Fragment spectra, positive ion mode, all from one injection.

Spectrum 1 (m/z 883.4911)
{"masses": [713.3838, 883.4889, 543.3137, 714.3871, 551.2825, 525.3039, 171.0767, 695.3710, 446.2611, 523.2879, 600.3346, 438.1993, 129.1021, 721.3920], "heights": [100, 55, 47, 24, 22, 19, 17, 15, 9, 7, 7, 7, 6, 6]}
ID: By mass alone: 171.0767 C7H11N2O3+, 129.1021 C6H13N2O+. Elutes at 2.2 min.

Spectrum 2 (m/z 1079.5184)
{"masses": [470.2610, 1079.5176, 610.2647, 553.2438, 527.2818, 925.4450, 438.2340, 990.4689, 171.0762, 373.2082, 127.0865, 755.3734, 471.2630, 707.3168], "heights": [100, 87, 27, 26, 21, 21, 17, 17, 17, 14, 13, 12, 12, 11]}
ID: Tentative composition C47H75N12O15S+. Elutes at 2.7 min.
Fragment ions: 127.0865: C6H11N2O+; 171.0762: C7H11N2O3+; 990.4689: C44H68N11O13S+ loss of C3H7NO2; 1079.5176: C47H75N12O15S+ precursor

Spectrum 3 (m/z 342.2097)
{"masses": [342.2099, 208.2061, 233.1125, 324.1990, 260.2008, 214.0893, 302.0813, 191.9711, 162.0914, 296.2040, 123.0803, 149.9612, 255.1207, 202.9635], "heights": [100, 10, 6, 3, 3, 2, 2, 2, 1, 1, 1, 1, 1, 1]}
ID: Losses from the precursor: H2O to 324.1990, CH2O2 to 296.2040. By mass alone: 123.0803 C8H11O+. Elutes at 5.2 min.

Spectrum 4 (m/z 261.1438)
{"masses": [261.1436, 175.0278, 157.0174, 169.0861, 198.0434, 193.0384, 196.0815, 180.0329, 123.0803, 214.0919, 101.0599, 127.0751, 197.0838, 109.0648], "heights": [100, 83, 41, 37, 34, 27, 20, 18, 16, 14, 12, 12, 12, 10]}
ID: By mass alone: 123.0803 C8H11O+, 109.0648 C7H9O+, 101.0599 C5H9O2+. Elutes at 6.5 min.

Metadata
Source: Pseudomonas sp. OK266
Instrument: Q Exactive
Run details: material: culture supernatant; method: C18 reverse phase, positive mode, Q Exactive; medium: R2A; strain: Pseudomonas sp. OK266; extract: methanol-water (1:1)
Data set: Populus trees 153 microbial isolates
Tags: Populus tree, Plant-microbiome
